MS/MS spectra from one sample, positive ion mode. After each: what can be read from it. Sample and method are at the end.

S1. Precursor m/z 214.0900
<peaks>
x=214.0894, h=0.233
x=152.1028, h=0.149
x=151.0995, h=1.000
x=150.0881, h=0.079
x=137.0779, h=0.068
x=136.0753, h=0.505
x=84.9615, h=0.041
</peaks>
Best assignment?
Ion C10H16NO2S+, likely [M+H]+ of C10H15NO2S; structure open. Class: Pyridines and derivatives. A better scan would help confirm this. Retention 1.6 min.
Possible structures for C10H15NO2S [M+H]+ (probability): 4-methoxy-3,5-dimethyl-2-(methylsulfinylmethyl)pyridine, COc1c(C)cnc(CS(C)=O)c1C 0.14 | none of these 0.86
Fragment ions: 136.0753 C8H10NO+ | 151.0995 C9H13NO+• | 214.0894 C10H16NO2S+ precursor

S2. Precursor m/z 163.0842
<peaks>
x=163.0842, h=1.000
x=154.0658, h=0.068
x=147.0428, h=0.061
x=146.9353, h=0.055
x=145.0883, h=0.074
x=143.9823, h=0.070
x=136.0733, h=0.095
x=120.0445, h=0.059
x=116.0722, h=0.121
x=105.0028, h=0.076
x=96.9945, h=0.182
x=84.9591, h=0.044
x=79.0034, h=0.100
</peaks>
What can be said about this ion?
Tentative composition C7H12N2NaO+. Another ion of the same compound would help confirm this. Retention 1.7 min.

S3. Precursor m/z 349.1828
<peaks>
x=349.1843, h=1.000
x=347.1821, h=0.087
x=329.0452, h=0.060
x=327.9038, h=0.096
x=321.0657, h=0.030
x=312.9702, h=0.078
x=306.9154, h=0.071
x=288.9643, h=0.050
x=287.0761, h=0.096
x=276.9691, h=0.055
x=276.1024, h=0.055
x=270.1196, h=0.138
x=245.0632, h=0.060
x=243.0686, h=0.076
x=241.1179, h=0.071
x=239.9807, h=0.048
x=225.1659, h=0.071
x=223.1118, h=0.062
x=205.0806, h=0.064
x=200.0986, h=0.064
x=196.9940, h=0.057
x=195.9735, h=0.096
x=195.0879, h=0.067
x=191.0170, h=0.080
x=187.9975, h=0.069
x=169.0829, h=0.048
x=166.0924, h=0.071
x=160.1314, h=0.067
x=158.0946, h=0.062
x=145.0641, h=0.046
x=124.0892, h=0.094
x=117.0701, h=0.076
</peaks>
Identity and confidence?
Tentative composition C14H30NaO8+. Another ion of the same compound would help confirm this. Retention 1.9 min.

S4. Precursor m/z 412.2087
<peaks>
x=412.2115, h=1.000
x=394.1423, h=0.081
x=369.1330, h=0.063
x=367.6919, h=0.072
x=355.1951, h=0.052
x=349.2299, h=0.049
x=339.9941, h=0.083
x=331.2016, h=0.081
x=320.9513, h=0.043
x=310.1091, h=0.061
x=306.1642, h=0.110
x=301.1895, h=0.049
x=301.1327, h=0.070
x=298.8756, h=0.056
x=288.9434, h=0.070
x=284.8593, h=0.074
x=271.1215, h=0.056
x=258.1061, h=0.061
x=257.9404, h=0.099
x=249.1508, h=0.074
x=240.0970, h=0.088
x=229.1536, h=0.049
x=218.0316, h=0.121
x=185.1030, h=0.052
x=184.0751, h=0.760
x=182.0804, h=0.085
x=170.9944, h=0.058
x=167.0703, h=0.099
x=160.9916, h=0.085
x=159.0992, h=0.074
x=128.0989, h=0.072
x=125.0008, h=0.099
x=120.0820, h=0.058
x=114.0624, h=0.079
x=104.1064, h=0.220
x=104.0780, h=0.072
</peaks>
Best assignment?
Small ions: 167.0703 C9H11O3+, 104.1064 C5H14NO+. Possible markers: 104.1064 (choline). No confident formula. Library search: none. Retention 2.4 min.

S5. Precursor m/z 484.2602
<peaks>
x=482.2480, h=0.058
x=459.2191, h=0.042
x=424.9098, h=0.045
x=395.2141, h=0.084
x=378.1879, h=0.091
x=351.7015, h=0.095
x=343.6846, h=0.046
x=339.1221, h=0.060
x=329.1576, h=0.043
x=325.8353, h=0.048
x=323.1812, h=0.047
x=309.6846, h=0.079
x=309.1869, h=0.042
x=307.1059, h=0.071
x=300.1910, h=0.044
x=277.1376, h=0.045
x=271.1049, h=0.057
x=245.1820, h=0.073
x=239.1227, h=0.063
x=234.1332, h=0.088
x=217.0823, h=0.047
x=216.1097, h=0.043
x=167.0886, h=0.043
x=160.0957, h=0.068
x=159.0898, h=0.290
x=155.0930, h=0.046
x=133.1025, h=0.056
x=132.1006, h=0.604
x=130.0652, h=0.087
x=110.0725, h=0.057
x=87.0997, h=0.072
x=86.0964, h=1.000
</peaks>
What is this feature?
Small ions: 130.0652 C9H8N+, 86.0964 C5H12N+. Possible markers: 86.0964 (leucine or isoleucine immonium). No confident formula. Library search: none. Retention 2.6 min.

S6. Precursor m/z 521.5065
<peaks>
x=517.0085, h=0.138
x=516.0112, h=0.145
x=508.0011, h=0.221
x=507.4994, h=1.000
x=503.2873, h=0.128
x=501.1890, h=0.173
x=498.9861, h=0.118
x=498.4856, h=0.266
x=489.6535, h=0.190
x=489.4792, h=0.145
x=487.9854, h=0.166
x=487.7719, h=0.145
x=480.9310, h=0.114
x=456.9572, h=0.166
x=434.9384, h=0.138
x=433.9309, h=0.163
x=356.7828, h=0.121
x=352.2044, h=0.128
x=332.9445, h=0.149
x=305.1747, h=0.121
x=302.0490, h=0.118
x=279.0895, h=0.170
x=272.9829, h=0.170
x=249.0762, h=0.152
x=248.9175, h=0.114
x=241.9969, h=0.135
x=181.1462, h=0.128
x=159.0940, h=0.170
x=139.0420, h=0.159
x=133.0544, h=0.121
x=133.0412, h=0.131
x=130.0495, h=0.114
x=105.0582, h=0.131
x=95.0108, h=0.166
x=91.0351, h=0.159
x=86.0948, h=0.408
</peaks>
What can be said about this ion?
Losses from the precursor: CH4O to 489.4792. Small ions: 130.0495 C5H8NO3+. No confident formula. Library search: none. Retention 2.7 min.

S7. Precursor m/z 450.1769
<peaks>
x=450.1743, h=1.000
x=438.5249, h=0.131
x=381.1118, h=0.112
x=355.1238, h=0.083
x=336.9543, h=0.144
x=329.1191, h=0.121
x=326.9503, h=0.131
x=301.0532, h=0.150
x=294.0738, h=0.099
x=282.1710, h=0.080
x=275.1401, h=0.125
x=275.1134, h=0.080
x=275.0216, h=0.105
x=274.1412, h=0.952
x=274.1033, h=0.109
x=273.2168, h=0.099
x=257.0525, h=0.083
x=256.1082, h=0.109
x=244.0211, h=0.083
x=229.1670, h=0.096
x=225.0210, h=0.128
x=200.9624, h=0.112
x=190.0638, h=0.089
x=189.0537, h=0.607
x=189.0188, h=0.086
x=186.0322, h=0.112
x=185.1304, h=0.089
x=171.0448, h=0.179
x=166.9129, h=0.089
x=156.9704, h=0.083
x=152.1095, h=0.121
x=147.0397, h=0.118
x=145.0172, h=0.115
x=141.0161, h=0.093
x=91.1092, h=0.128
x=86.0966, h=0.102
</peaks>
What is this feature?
Tentative composition C22H28NO9+. A better scan would help confirm this. Retention 3.3 min.
Possible structures for C22H27NO9 [M+H]+ (probability): O=C(O)C1OC(Oc2cc(C=CC=CC(=O)N3CCCCC3)ccc2O)C(O)C(O)C1O 0.10 | CN1CCC23C=CC(O)CC2Oc2c(OC4OC(C(=O)O)C(O)C(O)C4O)ccc(c23)C1 0.05 | O=C(O)C1OC(Oc2ccc3c4c2OC2C(O)CCC5C(C3)NCCC452)C(O)C(O)C1O 0.04 | none of these 0.81
Fragment ions: 86.0966 C5H12N+ | 171.0448 C11H7O2+ | 189.0537 C11H9O3+ | 256.1082 C16H16O3+• | 275.1134 C12H19O7+ | 294.0738 C14H14O7+• | 450.1743 C22H28NO9+ precursor

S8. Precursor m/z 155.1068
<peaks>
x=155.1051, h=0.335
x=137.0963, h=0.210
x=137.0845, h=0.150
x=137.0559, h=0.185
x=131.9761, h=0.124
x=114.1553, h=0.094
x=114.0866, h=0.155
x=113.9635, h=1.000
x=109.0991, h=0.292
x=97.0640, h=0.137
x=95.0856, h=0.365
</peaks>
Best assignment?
Tentative composition C9H15O2+. A better scan would help confirm this. Retention 3.8 min.

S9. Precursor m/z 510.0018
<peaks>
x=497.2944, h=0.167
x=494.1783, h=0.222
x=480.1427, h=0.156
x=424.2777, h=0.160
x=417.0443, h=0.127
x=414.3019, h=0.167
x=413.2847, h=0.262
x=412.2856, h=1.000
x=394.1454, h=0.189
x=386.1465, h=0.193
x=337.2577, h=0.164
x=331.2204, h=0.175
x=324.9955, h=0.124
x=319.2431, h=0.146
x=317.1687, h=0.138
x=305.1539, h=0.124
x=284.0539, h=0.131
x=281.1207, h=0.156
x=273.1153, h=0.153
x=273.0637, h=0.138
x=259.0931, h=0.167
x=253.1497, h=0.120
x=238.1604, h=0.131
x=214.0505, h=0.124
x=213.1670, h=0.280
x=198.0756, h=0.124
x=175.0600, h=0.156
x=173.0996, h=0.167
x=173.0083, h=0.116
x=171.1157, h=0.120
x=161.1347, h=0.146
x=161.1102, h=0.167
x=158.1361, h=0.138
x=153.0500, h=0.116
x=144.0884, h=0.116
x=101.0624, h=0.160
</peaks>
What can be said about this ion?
Small ions: 173.0083 C6H5O6+. No confident formula. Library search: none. Retention 3.8 min.

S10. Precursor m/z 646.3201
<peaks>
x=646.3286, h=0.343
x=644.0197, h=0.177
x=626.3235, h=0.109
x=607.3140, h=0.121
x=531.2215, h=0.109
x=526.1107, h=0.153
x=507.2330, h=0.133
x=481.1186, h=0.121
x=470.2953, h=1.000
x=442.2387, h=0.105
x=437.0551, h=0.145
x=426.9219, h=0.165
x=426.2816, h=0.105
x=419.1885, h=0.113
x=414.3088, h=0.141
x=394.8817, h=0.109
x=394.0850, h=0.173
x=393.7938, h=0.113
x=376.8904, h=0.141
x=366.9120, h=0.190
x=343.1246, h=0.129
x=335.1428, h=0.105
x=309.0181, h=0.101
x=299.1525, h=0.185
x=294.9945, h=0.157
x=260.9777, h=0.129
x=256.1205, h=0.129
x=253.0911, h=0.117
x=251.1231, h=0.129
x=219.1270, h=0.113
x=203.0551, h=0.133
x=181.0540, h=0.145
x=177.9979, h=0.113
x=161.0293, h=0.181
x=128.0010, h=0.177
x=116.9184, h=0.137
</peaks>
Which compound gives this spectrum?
Tentative composition C32H49NNaO11+. Retention 3.8 min.

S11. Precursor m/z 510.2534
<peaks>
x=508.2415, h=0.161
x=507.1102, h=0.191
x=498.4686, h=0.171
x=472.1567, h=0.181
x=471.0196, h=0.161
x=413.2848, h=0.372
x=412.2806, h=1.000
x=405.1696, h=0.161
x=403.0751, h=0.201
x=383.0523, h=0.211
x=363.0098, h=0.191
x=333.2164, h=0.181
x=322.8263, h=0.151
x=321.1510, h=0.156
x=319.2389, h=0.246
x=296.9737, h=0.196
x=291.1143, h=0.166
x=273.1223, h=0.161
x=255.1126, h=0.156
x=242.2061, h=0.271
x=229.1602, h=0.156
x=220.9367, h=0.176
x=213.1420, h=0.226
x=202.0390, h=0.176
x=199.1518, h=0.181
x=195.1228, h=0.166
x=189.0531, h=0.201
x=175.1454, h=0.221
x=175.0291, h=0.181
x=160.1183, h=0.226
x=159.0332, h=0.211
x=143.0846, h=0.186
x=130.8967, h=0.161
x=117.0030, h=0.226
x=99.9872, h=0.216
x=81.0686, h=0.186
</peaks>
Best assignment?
Tentative composition C26H40NO7S+. A better scan would help confirm this. Retention 3.8 min.

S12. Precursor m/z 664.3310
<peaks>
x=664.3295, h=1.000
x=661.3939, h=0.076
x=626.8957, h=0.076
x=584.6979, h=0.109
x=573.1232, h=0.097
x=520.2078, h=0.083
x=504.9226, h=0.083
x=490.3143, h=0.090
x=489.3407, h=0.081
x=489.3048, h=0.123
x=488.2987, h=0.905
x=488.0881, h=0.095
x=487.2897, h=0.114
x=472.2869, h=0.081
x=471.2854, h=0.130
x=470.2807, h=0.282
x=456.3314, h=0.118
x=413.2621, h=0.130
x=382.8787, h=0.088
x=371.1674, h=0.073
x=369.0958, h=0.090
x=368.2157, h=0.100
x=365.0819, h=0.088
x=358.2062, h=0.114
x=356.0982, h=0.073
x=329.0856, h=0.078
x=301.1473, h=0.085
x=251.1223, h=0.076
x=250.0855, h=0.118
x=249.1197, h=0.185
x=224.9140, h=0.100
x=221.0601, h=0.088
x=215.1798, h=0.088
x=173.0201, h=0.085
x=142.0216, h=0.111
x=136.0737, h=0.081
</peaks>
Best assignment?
Tentative composition C32H51NNaO12+. Class: Steroids and steroid derivatives. Retention 4.2 min.
Fragment ions: 136.0737 C6H11NNaO+ | 173.0201 C8H6NaO3+ | 215.1798 C16H23+ | 221.0601 C15H9O2+ | 250.0855 C16H12NO2+ | 329.0856 C14H17O9+ | 356.0982 C15H18NO9+ | 358.2062 C14H32NO9+ | 371.1674 C16H28NaO8+ | 456.3314 C25H46NO6+ | 487.2897 C25H43O9+ | 488.2987 C26H43NNaO6+ | 489.3407 C26H49O8+ | 664.3295 C32H51NNaO12+ precursor

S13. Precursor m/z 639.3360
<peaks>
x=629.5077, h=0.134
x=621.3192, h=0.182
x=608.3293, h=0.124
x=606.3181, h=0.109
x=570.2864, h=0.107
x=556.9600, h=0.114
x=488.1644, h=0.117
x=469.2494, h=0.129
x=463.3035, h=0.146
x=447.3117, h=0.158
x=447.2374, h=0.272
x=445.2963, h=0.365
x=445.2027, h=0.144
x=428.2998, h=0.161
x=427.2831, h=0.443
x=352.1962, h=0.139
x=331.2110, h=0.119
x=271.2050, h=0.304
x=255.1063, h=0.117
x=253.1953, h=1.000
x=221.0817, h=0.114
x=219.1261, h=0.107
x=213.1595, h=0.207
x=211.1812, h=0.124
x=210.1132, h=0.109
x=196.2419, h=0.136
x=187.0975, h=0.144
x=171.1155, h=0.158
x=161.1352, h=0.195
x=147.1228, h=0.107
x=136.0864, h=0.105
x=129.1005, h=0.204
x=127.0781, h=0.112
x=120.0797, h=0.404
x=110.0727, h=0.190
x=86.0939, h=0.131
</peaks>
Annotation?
Losses from the precursor: C6H8O6 to 463.3035. Small ions: 136.0864 C7H10N3+. No confident formula. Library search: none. Retention 5.1 min.

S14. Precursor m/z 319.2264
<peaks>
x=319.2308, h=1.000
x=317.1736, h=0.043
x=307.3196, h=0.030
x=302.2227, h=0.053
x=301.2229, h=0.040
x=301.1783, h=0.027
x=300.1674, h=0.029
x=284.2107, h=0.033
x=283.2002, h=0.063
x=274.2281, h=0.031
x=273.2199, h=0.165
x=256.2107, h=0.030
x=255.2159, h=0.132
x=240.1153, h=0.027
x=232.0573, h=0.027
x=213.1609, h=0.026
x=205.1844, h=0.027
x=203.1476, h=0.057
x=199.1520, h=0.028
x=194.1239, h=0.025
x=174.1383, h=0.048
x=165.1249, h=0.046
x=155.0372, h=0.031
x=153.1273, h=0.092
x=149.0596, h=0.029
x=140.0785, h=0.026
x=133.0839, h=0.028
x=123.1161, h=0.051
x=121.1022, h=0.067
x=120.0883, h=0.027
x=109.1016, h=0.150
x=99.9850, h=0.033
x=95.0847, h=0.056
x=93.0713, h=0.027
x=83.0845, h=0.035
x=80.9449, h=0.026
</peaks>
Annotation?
Losses from the precursor: CH2O2 to 273.2199. Small ions: 153.1273 C10H17O+, 109.1016 C8H13+. No confident formula. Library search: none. Retention 5.1 min.

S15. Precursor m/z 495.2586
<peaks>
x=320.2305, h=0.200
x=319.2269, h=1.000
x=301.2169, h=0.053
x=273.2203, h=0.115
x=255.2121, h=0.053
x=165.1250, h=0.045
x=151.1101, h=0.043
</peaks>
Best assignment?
Tentative composition C26H39O9+. Retention 5.1 min.
Possible structures for C26H38O9 [M+H]+ (probability): CC12CCC3C(CCC4C(C)(C(=O)OC5OC(C(=O)O)C(O)C(O)C5O)CCCC34C)(CC1=O)C2 (in silico) 0.11 | none of these 0.89
Fragment ions: 273.2203 C19H29O+ | 301.2169 C20H29O2+ | 319.2269 C20H31O3+

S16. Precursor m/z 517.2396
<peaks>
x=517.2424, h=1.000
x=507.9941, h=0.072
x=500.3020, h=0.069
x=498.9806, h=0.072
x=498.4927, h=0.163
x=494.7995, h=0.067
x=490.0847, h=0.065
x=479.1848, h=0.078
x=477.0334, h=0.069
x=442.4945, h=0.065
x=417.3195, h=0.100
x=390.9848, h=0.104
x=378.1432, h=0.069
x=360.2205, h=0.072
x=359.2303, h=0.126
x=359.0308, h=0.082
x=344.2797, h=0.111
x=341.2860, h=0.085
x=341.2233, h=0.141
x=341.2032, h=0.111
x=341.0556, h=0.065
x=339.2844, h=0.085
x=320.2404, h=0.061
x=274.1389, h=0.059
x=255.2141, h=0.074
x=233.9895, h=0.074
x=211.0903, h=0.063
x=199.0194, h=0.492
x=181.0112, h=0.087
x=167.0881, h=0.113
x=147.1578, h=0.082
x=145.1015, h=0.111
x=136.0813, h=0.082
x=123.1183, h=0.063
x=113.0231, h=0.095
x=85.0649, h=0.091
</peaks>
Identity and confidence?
Tentative composition C26H38NaO9+. A better scan would help confirm this. Retention 5.1 min.

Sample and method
Source: Homo sapiens
Acquired on: maXis 4G
Preparation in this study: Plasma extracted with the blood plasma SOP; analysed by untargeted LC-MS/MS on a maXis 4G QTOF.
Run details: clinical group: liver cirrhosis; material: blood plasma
Title: Nobel twin study blood plasma
Tags: blood, serum, twins, NAFLD, Cirrhosis
